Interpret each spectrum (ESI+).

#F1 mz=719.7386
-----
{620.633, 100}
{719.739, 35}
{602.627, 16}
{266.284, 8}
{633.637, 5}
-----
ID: Tentative formulas, best first: C47H95N2O2+ 0.36. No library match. RT = 8.8 min

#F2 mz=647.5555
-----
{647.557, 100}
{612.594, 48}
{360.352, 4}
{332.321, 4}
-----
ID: Tentative composition C39H76NaO5+. RT = 8.8 min

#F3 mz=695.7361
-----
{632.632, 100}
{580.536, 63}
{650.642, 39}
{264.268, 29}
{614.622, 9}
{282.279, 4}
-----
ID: Likely inorganic or metal-containing ion. RT = 8.8 min

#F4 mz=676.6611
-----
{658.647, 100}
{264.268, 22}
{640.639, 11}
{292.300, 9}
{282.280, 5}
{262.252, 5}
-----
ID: A weak lead: Cer 44:2;O2, C44H85NO3, [M+H]+. RT = 8.9 min.
Assigned peaks: 658.647: C44H84NO2+ (H2O lost) | 640.639: C44H82NO+ (2 H2O lost) | 292.300: C20H38N+ | 264.268: C18H34N+ | 262.252: C18H32N+

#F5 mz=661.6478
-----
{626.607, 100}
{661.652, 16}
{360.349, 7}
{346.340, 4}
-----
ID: Tentative composition C44H85O3+. This ion alone may not settle the call. RT = 9.0 min

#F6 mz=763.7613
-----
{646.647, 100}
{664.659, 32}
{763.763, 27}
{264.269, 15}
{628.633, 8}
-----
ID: Ion C49H99N2O3+, likely [M+NH4]+ of C49H95NO3; structure open. RT = 9.0 min.
Assigned peaks: 763.763: C49H99N2O3+ (precursor) | 664.659: C43H86NO3+ (C6H13N lost) | 646.647: C43H84NO2+ (C6H15NO lost) | 264.269: C18H34N+

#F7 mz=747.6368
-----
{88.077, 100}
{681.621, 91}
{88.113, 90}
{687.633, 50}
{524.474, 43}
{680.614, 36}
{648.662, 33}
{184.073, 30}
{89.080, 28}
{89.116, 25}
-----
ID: Tentative composition C49H83N2O3+. This ion alone may not settle the call. RT = 9.2 min

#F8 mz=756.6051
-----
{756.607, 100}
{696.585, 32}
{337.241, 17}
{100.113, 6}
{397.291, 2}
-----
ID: Losses from the precursor: C2H4O2 to 696.585. Small ions: 100.113 C6H14N+. No formula scored well. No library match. RT = 9.2 min

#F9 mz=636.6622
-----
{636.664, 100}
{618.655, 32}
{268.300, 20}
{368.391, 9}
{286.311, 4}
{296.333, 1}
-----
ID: [M+H]+ of C42H85NO2; a weak lead is N-[(2S,3R)-3-hydroxyoctadecan-2-yl]tetracosanamide, CCCCCCCCCCCCCCCCCCCCCCCC(=O)NC(C)C(O)CCCCCCCCCCCCCCC or something close to it. RT = 9.2 min.
Ranked candidates for C42H85NO2 [M+H]+: N-[(2S,3R)-3-hydroxyoctadecan-2-yl]tetracosanamide, CCCCCCCCCCCCCCCCCCCCCCCC(=O)NC(C)C(O)CCCCCCCCCCCCCCC: 0.53 | N-(1-hydroxyoctadecan-2-yl)tetracosanamide, CCCCCCCCCCCCCCCCCCCCCCCC(=O)NC(CO)CCCCCCCCCCCCCCCC: 0.05 | not listed: 0.42
Assigned peaks: 636.664: C42H86NO2+ (precursor) | 618.655: C42H84NO+ (H2O lost) | 286.311: C18H40NO+ | 268.300: C18H38N+

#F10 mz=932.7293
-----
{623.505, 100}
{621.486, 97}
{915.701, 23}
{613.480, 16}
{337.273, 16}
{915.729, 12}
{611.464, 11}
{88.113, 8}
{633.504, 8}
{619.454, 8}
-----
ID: Tentative composition C59H98NO7+. RT = 9.3 min.
Assigned peaks: 915.729: C59H97NO6+• | 623.505: C41H67O4+ | 621.486: C41H65O4+ | 619.454: C37H63O7+ | 613.480: C39H65O5+ | 611.464: C39H63O5+ | 337.273: C21H37O3+

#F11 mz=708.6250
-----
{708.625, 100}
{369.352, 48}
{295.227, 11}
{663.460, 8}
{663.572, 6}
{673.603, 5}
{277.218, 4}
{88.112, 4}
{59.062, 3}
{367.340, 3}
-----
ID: Ion C47H82NO3+, likely [M+NH4]+ of C47H78O3; structure open. This scan alone may not settle the call. RT = 9.4 min.
Assigned peaks: 708.625: C47H82NO3+ (precursor) | 663.572: C45H75O3+ (C2H7N lost) | 369.352: C27H45+ | 295.227: C18H31O3+

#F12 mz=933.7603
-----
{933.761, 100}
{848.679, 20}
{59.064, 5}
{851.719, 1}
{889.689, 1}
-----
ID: Tentative composition C59H101N2O6+. This ion alone may not settle the call. RT = 9.7 min

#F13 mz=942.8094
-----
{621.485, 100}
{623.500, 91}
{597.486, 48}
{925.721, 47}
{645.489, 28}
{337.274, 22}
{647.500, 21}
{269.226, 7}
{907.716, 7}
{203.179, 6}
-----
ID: Composition C57H109NNaO7+; not identified further. This ion alone may not settle the call. RT = 9.7 min

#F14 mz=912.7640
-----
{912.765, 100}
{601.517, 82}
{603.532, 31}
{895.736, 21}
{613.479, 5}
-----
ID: Tentative composition C57H102NO7+. RT = 9.8 min.
Assigned peaks: 912.765: C57H102NO7+ (precursor) | 895.736: C57H99O7+ (NH3 lost) | 613.479: C39H65O5+ | 603.532: C39H71O4+ | 601.517: C39H69O4+

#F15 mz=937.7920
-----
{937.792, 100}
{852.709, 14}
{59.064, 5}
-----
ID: Tentative composition C59H105N2O6+. This ion alone may not settle the call. RT = 10.1 min.
Assigned peaks: 937.792: C59H105N2O6+ (precursor) | 852.709: C54H94NO6+ (C5H11N lost)

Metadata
Source: Homo sapiens
Run details: material: plasma; clinical group: scleroderma with PAH; method: reversed-phase LC-MS, positive mode, QTOF; treatment: peak exercise
Dataset: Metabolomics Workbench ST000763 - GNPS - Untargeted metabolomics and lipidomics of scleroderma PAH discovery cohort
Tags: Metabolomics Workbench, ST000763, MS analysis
